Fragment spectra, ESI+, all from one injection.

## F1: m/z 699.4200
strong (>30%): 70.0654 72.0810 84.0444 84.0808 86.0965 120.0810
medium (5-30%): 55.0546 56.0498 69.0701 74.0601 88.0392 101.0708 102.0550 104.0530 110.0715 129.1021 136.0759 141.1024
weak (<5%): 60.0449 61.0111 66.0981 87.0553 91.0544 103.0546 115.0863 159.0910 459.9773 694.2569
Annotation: By mass alone: 141.1024 C7H13N2O+, 136.0759 C8H10NO+, 129.1021 C6H13N2O+, 120.0810 C8H10N+, 110.0715 C5H8N3+, 102.0550 C4H8NO2+, 101.0708 C4H9N2O+, 88.0392 C3H6NO2+, 86.0965 C5H12N+, 84.0808 C5H10N+, 84.0444 C4H6NO+, 74.0601 C3H8NO+, 72.0810 C4H10N+, 70.0654 C4H8N+, 69.0701 C5H9+, 56.0498 C3H6N+, 55.0546 C4H7+. Candidate ion formulas, none certain: C39H59N2O9+, score 0.11. It comes off at 5.0 min.

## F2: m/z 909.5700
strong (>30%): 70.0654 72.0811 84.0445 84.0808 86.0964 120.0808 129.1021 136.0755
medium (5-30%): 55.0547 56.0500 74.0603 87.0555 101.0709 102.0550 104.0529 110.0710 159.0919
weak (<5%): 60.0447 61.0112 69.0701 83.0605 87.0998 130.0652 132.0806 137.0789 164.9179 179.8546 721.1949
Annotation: By mass alone: 159.0919 C10H11N2+, 136.0755 C8H10NO+, 129.1021 C6H13N2O+, 120.0808 C8H10N+, 110.0710 C5H8N3+, 102.0550 C4H8NO2+, 101.0709 C4H9N2O+, 87.0555 C3H7N2O+, 86.0964 C5H12N+, 84.0808 C5H10N+, 84.0445 C4H6NO+, 74.0603 C3H8NO+, 72.0811 C4H10N+, 70.0654 C4H8N+, 56.0500 C3H6N+, 55.0547 C4H7+. It comes off at 5.6 min.

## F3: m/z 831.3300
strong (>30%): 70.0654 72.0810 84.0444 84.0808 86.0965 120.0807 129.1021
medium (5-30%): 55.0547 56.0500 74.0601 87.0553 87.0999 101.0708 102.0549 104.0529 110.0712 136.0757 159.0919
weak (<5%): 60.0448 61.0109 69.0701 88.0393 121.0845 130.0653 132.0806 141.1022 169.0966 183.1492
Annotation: By mass alone: 159.0919 C10H11N2+, 136.0757 C8H10NO+, 129.1021 C6H13N2O+, 120.0807 C8H10N+, 110.0712 C5H8N3+, 102.0549 C4H8NO2+, 101.0708 C4H9N2O+, 87.0553 C3H7N2O+, 86.0965 C5H12N+, 84.0808 C5H10N+, 84.0444 C4H6NO+, 74.0601 C3H8NO+, 72.0810 C4H10N+, 70.0654 C4H8N+, 56.0500 C3H6N+, 55.0547 C4H7+. It comes off at 5.4 min.

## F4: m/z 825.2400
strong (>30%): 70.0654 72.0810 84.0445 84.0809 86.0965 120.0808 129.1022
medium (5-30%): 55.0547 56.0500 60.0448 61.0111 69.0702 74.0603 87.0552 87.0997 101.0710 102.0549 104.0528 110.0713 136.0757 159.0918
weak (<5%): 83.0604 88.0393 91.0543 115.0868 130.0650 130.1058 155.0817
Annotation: By mass alone: 159.0918 C10H11N2+, 136.0757 C8H10NO+, 129.1022 C6H13N2O+, 120.0808 C8H10N+, 110.0713 C5H8N3+, 102.0549 C4H8NO2+, 101.0710 C4H9N2O+, 87.0552 C3H7N2O+, 86.0965 C5H12N+, 84.0809 C5H10N+, 84.0445 C4H6NO+, 74.0603 C3H8NO+, 72.0810 C4H10N+, 70.0654 C4H8N+, 69.0702 C5H9+, 60.0448 C2H6NO+, 56.0500 C3H6N+, 55.0547 C4H7+. It comes off at 4.7 min.

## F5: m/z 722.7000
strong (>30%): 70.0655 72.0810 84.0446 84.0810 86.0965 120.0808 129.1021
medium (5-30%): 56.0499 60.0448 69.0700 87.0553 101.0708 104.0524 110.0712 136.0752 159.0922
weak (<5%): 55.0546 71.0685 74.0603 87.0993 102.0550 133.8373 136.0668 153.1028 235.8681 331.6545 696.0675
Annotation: By mass alone: 120.0808 C8H10N+, 86.0965 C5H12N+, 84.0810 C5H10N+, 84.0446 C4H6NO+, 72.0810 C4H10N+, 70.0655 C4H8N+, 69.0700 C5H9+, 60.0448 C2H6NO+, 56.0499 C3H6N+. Candidate ion formulas, none certain: C46H92NO4+, score 0.59. It comes off at 5.4 min.

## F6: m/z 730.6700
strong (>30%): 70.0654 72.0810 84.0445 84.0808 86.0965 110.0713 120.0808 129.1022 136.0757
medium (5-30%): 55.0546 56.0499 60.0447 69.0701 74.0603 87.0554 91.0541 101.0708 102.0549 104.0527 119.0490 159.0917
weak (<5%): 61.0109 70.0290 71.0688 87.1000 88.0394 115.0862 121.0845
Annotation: By mass alone: 159.0917 C10H11N2+, 136.0757 C8H10NO+, 129.1022 C6H13N2O+, 120.0808 C8H10N+, 110.0713 C5H8N3+, 102.0549 C4H8NO2+, 101.0708 C4H9N2O+, 91.0541 C7H7+, 87.0554 C3H7N2O+, 86.0965 C5H12N+, 84.0808 C5H10N+, 84.0445 C4H6NO+, 74.0603 C3H8NO+, 72.0810 C4H10N+, 70.0654 C4H8N+, 69.0701 C5H9+, 60.0447 C2H6NO+, 56.0499 C3H6N+, 55.0546 C4H7+. It comes off at 4.4 min.

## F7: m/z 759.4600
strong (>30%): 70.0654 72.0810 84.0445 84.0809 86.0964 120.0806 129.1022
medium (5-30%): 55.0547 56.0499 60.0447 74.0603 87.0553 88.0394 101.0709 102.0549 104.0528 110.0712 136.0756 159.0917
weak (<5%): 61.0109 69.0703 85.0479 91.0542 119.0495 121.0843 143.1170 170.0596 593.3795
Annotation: By mass alone: 159.0917 C10H11N2+, 136.0756 C8H10NO+, 129.1022 C6H13N2O+, 120.0806 C8H10N+, 110.0712 C5H8N3+, 102.0549 C4H8NO2+, 101.0709 C4H9N2O+, 88.0394 C3H6NO2+, 87.0553 C3H7N2O+, 86.0964 C5H12N+, 84.0809 C5H10N+, 84.0445 C4H6NO+, 74.0603 C3H8NO+, 72.0810 C4H10N+, 70.0654 C4H8N+, 60.0447 C2H6NO+, 56.0499 C3H6N+, 55.0547 C4H7+. It comes off at 5.3 min.

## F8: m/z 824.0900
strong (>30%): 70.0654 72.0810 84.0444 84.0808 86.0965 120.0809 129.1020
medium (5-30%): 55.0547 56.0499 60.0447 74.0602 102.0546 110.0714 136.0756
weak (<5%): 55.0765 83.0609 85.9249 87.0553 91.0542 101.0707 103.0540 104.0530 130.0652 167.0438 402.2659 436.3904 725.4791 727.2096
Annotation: By mass alone: 136.0756 C8H10NO+, 129.1020 C6H13N2O+, 120.0809 C8H10N+, 110.0714 C5H8N3+, 102.0546 C4H8NO2+, 86.0965 C5H12N+, 84.0808 C5H10N+, 84.0444 C4H6NO+, 74.0602 C3H8NO+, 72.0810 C4H10N+, 70.0654 C4H8N+, 60.0447 C2H6NO+, 56.0499 C3H6N+, 55.0547 C4H7+. It comes off at 5.8 min.

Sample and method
Sample origin: Mus musculus
Instrument: Q Exactive
Study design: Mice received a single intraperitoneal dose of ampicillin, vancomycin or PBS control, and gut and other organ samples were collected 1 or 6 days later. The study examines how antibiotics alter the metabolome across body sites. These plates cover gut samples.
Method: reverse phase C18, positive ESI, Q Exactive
Material: jejunum
Extract: methanol-water (1:1)
Project: ABX 3D Mouse Plates 1-16
